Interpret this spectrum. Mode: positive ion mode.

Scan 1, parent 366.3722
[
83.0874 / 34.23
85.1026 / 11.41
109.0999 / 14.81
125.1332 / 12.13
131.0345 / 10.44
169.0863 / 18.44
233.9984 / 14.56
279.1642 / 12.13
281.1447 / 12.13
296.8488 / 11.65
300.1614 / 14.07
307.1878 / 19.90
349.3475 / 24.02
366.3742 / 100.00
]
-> Best ion formula, uncertain: C24H48NO+. This scan alone may not settle the call. tR 11.9 min.

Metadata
Acquired on: maXis 4G
Study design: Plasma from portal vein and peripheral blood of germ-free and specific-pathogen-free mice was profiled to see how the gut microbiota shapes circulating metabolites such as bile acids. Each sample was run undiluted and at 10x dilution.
This injection: run type: blank
Title: GF vs SPF murine portal peripheral blood
